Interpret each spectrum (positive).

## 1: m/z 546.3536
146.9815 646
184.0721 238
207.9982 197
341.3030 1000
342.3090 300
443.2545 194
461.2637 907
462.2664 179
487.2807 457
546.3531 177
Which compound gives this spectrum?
Neutral losses: C3H9N to 487.2807. Probably LPC 18:0, C26H54NO7P, as [M+Na]+. Confidence 0.77. tR 417 s.

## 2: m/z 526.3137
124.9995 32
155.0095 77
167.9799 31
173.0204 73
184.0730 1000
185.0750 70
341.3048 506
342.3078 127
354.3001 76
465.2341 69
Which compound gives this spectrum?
Main product ions: 354.3001 C21H40NO3+, 341.3048 C21H41O3+, 184.0730 C5H15NO4P+, 173.0204 C3H10O6P+, 155.0095 C3H8O5P+. Tentatively the lipid LPS 18:0 (C24H48NO9P, [M+H]+). Confidence 0.57. tR 420 s.

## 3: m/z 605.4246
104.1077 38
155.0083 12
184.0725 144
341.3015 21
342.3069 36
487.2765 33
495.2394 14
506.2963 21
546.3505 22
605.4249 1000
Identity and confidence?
Neutral losses: C3H9N to 546.3505. By mass alone: 104.1077 C5H14NO+. Possible markers: 104.1077 (choline). Formula: undetermined. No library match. tR 430 s.

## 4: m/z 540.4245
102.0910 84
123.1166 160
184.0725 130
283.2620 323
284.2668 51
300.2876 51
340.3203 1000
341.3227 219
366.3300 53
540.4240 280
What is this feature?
C31H58NO6+; most likely C31H57NO6 as [M+H]+. No structure assigned. Confidence 0.81. tR 441 s.
Possible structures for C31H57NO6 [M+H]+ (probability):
  CCCCCCCCCCCCCCCC(=O)OCCN1C(C)(C)CC(OC(=O)CCC(=O)O)CC1(C)C (in silico) 23%
  other 77%

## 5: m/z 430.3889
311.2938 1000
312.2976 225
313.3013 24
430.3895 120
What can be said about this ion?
Tentatively bis(2-hydroxyethyl)-methyl-(2-octadecanoyloxyethyl)azanium, CCCCCCCCCCCCCCCCCC(=O)OCC[N+](C)(CCO)CCO or a related isomer (C25H52NO4, [M]+). Confidence 0.62. tR 443 s.
Possible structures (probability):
  bis(2-hydroxyethyl)-methyl-(2-octadecanoyloxyethyl)azanium, CCCCCCCCCCCCCCCCCC(=O)OCC[N+](C)(CCO)CCO as [M]+ 62%
  2-(2-prop-2-enoxyethoxy)ethyl octadecanoate, C=CCOCCOCCOC(=O)CCCCCCCCCCCCCCCCC as [M+NH4]+ 4%
  2-[2-[2-(methylamino)ethoxy]ethoxy]ethyl octadecanoate, CCCCCCCCCCCCCCCCCC(=O)OCCOCCOCCNC as [M+H]+ 3%
  other 31%

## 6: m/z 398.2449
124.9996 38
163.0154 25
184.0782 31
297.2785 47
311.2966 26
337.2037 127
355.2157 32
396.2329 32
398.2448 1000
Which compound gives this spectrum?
Ion formula C26H33NNaO+; adduct and structure open. Another ion of the same compound would help confirm this. tR 451 s.

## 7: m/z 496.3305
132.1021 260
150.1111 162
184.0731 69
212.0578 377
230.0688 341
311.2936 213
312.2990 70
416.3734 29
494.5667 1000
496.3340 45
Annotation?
C24H50NO7S+; most likely C24H49NO7S as [M+H]+. No structure assigned. Confidence 0.86. tR 455 s.
Possible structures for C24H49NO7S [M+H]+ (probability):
  CCCCCCCCCCCCCCCCCC(=O)OCCN(CCO)CCOS(=O)(=O)O (in silico) 21%
  other 79%

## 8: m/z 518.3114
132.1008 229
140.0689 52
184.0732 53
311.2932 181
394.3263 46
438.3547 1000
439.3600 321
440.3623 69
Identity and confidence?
Neutral losses: SO3 to 438.3547. Fragment formulas: 438.3547 C24H49NNaO4+, 311.2932 C20H39O2+, 140.0689 C5H11NNaO2+. C24H49NNaO7S+; most likely C24H49NO7S as [M+Na]+. No structure assigned. Confidence 0.89. tR 455 s.
Possible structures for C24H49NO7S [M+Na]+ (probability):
  CCCCCCCCCCCCCCCCCC(=O)OCCN(CCO)CCOS(=O)(=O)O (in silico) 21%
  other 79%

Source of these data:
Organism: Mus musculus
Instrument: impact
Preparation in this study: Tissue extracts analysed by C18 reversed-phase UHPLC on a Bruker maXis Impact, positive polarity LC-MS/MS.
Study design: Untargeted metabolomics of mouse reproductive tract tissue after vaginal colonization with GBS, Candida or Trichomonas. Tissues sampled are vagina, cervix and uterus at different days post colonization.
Method: C18 RP-UHPLC positive maXis Impact
Treatment: Trichomonas colonization
Material: uterus
Keywords: SEED Grants, Mouse, Metabolomics, Vaginal Microbiome
MassIVE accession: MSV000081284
